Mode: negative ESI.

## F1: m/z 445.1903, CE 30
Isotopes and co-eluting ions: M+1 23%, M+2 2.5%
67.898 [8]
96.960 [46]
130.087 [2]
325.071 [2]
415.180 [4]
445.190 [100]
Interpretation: Ion C21H33O8S-, likely [M-H]- of C21H34O8S; structure open. This scan alone may not settle the call. (p = 0.90). Observed at 500 s.
Assigned peaks: 96.960: HO4S-; 415.180: C20H31O7S-; 445.190: C21H33O8S- (precursor)
Possible structures for C21H34O8S [M-H]- (probability): CC12CCC(O)CC1CCC1C2C(OS(=O)(=O)O)CC2(C)C1CCC2(O)C(=O)CO (in silico) (0.06); Ptilosteroid A, C=CC1C(O)C(O)C2C3CCC4C(O)C(O)C(OS(=O)(=O)O)CC4(C)C3CCC12C (0.04); CC12CCC(OS(=O)(=O)O)CC1CCC1C2C(O)CC2(C)C1CCC2(O)C(=O)CO (in silico) (0.03); none of these (0.87)

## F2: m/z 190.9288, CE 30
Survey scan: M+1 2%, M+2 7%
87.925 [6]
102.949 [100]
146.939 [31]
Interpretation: Likely inorganic or metal-containing ion. (p = 0.80). Observed at 498 s.

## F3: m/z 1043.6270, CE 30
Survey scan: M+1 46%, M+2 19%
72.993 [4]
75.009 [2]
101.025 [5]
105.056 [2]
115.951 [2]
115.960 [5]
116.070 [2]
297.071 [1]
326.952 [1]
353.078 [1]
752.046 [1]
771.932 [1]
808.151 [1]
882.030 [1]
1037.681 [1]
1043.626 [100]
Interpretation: Not annotated. Observed at 533 s.

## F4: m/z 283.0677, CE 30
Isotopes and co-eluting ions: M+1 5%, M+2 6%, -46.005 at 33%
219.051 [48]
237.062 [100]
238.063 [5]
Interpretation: Ranked ion formulas (unconfirmed): C9H15O10- 0.88. If C9H15O10-: peaks explained: 237.062 C8H13O8-, 219.051 C8H11O7-. Mass differences fit CH2O2 to 237.062, CH2O2 + H2O to 219.051. Observed at 480 s.

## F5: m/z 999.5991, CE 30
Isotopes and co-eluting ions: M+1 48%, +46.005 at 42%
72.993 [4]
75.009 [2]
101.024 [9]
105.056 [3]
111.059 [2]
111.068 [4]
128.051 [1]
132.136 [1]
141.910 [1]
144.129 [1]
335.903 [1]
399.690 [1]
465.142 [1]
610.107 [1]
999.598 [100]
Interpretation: Not annotated. Observed at 525 s.

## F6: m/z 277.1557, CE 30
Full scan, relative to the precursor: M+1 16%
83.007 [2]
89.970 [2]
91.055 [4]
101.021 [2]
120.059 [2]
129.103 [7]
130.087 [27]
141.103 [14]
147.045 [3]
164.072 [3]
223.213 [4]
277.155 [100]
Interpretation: [M-H]- of C15H22N2O3; a weak lead is H-Phe-Leu-OH, CC(C)CC(NC(=O)C(N)Cc1ccccc1)C(=O)O or something close to it. Class: Carboxylic acids and derivatives. (p = 0.64). Observed at 403 s.
Assigned peaks: 91.055: C7H7-; 129.103: C6H13N2O-; 130.087: C6H12NO2-; 141.103: C7H13N2O-; 147.045: C9H7O2-; 164.072: C9H10NO2-; 277.155: C15H21N2O3- (precursor)
Possible structures for C15H22N2O3 [M-H]- (probability): H-Phe-Leu-OH, CC(C)CC(NC(=O)C(N)Cc1ccccc1)C(=O)O (0.13); Phenylalanylisoleucine, CCC(C)C(NC(=O)C(N)Cc1ccccc1)C(=O)O (0.12); none of these (0.75)

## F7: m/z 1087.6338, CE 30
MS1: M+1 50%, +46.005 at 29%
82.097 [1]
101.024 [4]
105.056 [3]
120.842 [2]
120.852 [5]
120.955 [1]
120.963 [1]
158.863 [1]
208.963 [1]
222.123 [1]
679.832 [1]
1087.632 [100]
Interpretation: No confident match or formula. Observed at 540 s.

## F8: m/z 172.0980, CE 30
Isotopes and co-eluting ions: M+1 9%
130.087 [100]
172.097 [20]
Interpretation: [M-H]- of C8H15NO3; a weak lead is N-acetyl-l-leucine, CC(=O)NC(CC(C)C)C(=O)O or something close to it. Class: Carboxylic acids and derivatives. (p = 0.52). Observed at 393 s.
Assigned peaks: 130.087: C6H12NO2-; 172.097: C8H14NO3- (precursor)
Possible structures for C8H15NO3 [M-H]- (probability): N-acetyl-l-leucine, CC(=O)NC(CC(C)C)C(=O)O (0.52); N-Acetyl-allo-isoleucine, CCC(C)C(NC(C)=O)C(=O)O (0.19); none of these (0.29)

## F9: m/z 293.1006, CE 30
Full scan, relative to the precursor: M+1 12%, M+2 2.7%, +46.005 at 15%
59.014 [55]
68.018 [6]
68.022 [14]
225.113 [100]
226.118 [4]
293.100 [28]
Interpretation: Ion C13H18NaO6-, likely [M-H+HCOONa]- of C12H18O4; structure open. This ion alone may not settle the call. (p = 0.77). Observed at 394 s.
Assigned peaks: 59.014: C2H3O2-; 225.113: C12H17O4-; 293.100: C13H18NaO6- (precursor)

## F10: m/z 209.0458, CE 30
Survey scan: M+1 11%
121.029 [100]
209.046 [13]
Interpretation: Ion C10H9O5-, likely [M-H]- of C10H10O5; structure open. (p = 0.77). Observed at 474 s.
Assigned peaks: 121.029: C7H5O2-; 209.046: C10H9O5- (precursor)

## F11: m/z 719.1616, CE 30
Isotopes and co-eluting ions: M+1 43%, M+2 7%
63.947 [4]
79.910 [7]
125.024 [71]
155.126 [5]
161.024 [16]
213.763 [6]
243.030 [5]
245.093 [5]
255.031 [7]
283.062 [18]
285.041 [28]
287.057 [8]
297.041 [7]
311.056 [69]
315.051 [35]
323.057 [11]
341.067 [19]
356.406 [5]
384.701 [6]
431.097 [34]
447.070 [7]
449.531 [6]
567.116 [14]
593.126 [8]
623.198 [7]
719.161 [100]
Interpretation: Ion C36H31O16-, likely [M-H]- of C36H32O16; structure open. (p = 0.86). Observed at 438 s.
Assigned peaks: 125.024: C6H5O3-; 161.024: C9H5O3-; 243.030: C13H7O5-; 283.062: C16H11O5-; 285.041: C15H9O6-; 297.041: C16H9O6-; 311.056: C17H11O6-; 315.051: C16H11O7-; 323.057: C18H11O6-; 341.067: C18H13O7-; 431.097: C21H19O10-; 567.116: C28H23O13-; 719.161: C36H31O16- (precursor)

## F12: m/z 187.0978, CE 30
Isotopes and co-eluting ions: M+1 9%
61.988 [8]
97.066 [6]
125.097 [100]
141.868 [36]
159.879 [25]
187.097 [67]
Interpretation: Best ion formula, uncertain: C9H15O4-. This spectrum alone may not be enough to confirm it. (p = 0.77). Observed at 488 s.
Assigned peaks: 97.066: C6H9O-; 125.097: C8H13O-; 187.097: C9H15O4- (precursor)
Possible structures for C9H16O4 [M-H]- (probability): Azelaic acid, O=C(O)CCCCCCCC(=O)O (0.22); none of these (0.78)

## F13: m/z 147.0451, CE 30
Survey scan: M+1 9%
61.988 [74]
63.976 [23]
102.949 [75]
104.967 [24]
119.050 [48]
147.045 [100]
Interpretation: Composition C9H7O2-; not identified further. Much of the strong signal is not assigned to this ion. Observed at 421 s.

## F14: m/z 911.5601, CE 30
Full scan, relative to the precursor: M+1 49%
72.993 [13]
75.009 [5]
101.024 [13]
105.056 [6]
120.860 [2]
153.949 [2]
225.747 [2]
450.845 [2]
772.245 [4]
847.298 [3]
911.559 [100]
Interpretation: Not annotated. Observed at 510 s.

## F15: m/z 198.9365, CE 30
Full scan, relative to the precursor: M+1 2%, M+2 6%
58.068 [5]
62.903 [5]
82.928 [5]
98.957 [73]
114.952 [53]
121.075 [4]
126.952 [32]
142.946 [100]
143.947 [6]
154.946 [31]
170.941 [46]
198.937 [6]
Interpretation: Likely inorganic or metal-containing ion. (p = 0.80). Observed at 438 s.

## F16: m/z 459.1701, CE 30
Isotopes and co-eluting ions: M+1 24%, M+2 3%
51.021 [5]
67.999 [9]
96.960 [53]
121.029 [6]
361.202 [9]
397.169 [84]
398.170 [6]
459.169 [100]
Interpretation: Ion C21H31O9S-, likely [M-H]- of C21H32O9S; structure open. (p = 0.88). Observed at 527 s.
Assigned peaks: 96.960: HO4S-; 121.029: C7H5O2-; 361.202: C21H29O5-; 397.169: C20H29O6S-; 459.169: C21H31O9S- (precursor)

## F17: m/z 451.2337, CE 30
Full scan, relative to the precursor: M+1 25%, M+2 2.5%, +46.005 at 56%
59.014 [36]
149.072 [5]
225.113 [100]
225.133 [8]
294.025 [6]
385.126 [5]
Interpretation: Best ion formula, uncertain: C24H35O8-. (p = 0.84). Observed at 394 s.
Assigned peaks: 59.014: C2H3O2-; 225.113: C12H17O4-; 225.133: C9H21O6-

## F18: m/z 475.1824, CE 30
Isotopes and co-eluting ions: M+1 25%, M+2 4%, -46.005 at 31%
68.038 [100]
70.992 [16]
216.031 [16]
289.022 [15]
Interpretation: Composition C21H31O12-; not identified further. This ion alone may not settle the call. Much of the strong signal is not assigned to this ion. Observed at 519 s.

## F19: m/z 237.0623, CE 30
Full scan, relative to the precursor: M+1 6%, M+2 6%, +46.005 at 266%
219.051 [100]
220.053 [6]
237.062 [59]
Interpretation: Ranked ion formulas (unconfirmed): C8H13O8- 0.62; C9H17O3S2- 0.08. Top candidate: [M-H]- of C8H14O8. Mass differences fit H2O to 219.051. Observed at 482 s.

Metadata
MS platform: Thermo Scientific Q Exactive Plus
MassIVE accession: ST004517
